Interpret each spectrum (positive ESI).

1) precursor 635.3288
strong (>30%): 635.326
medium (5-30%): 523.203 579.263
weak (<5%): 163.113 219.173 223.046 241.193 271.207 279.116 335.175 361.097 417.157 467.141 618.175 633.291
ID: Precursor loses C4H8 to 579.263. Small ions: 163.113 C11H15O+. Elutes at 3.7 min.

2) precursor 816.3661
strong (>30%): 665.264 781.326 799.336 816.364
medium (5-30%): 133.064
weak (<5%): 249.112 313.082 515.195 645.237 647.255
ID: Precursor loses NH3 to 799.336, H2O + NH3 to 781.326. Elutes at 3.7 min.

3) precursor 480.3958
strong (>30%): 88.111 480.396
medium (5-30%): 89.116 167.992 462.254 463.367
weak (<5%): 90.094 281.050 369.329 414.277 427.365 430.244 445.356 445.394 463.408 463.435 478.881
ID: Ranked ion formulas (unconfirmed): C31H50N3O+ (38% of fragment height). The first would be C31H49N3O as [M+H]+. Under C31H50N3O+: fragments: 463.367 C31H47N2O+, 88.111 C5H14N+. Elutes at 3.8 min.

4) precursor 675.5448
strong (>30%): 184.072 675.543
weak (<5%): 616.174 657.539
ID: C37H76N2O6P+; most likely C37H75N2O6P as [M+H]+. No structure assigned. Likely class: Sphingolipids. Elutes at 5.2 min.
Assigned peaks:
- m/z 675.543 precursor
- m/z 184.072 C5H15NO4P+

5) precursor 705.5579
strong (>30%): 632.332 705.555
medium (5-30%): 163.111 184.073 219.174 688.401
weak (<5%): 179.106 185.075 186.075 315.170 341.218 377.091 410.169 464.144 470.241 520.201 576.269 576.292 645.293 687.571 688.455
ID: Ion formula probably C38H78N2O7P+. Elutes at 5.3 min.
Assigned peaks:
- m/z 705.555 precursor
- m/z 341.218 C14H34N2O5P+
- m/z 219.174 C15H23O+
- m/z 184.073 C5H15NO4P+
- m/z 179.106 C11H15O2+
- m/z 163.111 C11H15O+

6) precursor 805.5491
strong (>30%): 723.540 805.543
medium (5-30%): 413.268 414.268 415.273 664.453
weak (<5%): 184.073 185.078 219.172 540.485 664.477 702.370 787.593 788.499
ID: Ion formula probably C48H76NaO8+. The selected precursor is its M+2 isotope peak. Elutes at 5.3 min.

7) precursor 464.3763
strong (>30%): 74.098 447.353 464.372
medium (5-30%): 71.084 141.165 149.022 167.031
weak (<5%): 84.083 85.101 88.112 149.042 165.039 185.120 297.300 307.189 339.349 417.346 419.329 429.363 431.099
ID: Ion formula probably C28H50NO4+. This scan alone may not settle the call. Elutes at 5.4 min.

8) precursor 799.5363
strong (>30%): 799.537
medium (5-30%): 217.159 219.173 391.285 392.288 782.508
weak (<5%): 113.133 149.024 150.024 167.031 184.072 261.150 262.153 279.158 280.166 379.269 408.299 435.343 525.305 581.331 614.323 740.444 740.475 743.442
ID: Ion formula probably C48H71N4O6+. Another ion of the same compound would help confirm this. Elutes at 5.4 min.
Assigned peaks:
- m/z 799.537 precursor
- m/z 782.508 C48H68N3O6+ (loss of NH3)
- m/z 379.269 C20H35N4O3+
- m/z 280.166 C14H22N3O3+
- m/z 279.158 C16H23O4+
- m/z 219.173 C15H23O+
- m/z 217.159 C15H21O+
- m/z 184.072 C7H10N3O3+
- m/z 149.024 C8H5O3+

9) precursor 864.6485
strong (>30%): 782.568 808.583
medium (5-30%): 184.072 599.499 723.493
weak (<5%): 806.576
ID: A weak lead: PC 42:5, C50H90NO8P, [M+H]+. Elutes at 6.7 min.
Assigned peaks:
- m/z 808.583 C46H83NO8P+ (loss of C4H8)
- m/z 782.568 C44H81NO8P+ (loss of C6H10)
- m/z 723.493 C41H72O8P+
- m/z 599.499 C39H67O4+
- m/z 184.072 C5H15NO4P+

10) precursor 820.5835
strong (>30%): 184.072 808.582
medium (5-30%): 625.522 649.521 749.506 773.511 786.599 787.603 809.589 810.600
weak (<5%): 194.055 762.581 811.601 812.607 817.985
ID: Ion formula probably C47H83NO8P+. Elutes at 6.9 min.
Assigned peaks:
- m/z 762.581 C45H81NO6P+ (loss of C2H2O2)
- m/z 749.506 C43H74O8P+ (loss of C4H9N)
- m/z 184.072 C5H15NO4P+

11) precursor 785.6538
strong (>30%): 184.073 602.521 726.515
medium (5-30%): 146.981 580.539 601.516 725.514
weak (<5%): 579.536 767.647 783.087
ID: Ion formula C45H90N2O6P+; adduct and structure open. Elutes at 7.2 min.

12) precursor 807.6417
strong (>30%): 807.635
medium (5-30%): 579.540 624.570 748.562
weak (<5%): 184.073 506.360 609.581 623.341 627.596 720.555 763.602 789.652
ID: Likely the lipid SM 40:2;O2 (C45H89N2O6P, [M+Na]+). This scan alone may not settle the call. Elutes at 7.2 min.
Assigned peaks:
- m/z 807.635 precursor
- m/z 748.562 C42H80NNaO6P+ (loss of C3H9N)

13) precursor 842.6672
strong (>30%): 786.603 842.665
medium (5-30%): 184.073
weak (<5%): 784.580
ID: C48H93NO8P+; most likely C48H92NO8P as [M+H]+. No structure assigned. Likely class: Glycerophospholipids. Elutes at 7.3 min.
Assigned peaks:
- m/z 842.665 precursor
- m/z 786.603 C44H85NO8P+ (loss of C4H8)
- m/z 184.073 C5H15NO4P+

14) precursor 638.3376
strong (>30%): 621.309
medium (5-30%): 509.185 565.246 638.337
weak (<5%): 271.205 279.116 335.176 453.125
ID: Ion formula probably C33H54NO7P2+. Elutes at 7.4 min.
Assigned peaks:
- m/z 638.337 precursor
- m/z 621.309 C33H51O7P2+ (loss of NH3)
- m/z 565.246 C29H43O7P2+ (loss of C4H11N)
- m/z 509.185 C25H35O7P2+
- m/z 453.125 C21H27O7P2+
Candidates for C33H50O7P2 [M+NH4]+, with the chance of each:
- CC(C)(C)c1ccc(OP2OCC3(CO2)COP(=O)(Oc2ccc(C(C)(C)C)cc2C(C)(C)C)OC3)c(C(C)(C)C)c1, p=0.39
- not listed, p=0.61

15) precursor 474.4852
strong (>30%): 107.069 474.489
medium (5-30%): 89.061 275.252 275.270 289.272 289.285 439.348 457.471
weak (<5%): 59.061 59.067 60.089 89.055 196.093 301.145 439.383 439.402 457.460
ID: Ion formula probably C29H64NO3+. This scan alone may not settle the call. Elutes at 7.9 min.
Assigned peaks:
- m/z 474.489 precursor
- m/z 457.460 C29H61O3+ (loss of NH3)
- m/z 289.272 C17H37O3+
- m/z 107.069 C4H11O3+
Candidates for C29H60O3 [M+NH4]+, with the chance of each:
- 1-[2-(2-dodecoxyethoxy)ethoxy]tridecane, CCCCCCCCCCCCCOCCOCCOCCCCCCCCCCCC, p=0.24
- not listed, p=0.76

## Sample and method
Species: Mus musculus
Material: plasma
Time: 24 weeks of age
Strain: C57BL/6
Treatment: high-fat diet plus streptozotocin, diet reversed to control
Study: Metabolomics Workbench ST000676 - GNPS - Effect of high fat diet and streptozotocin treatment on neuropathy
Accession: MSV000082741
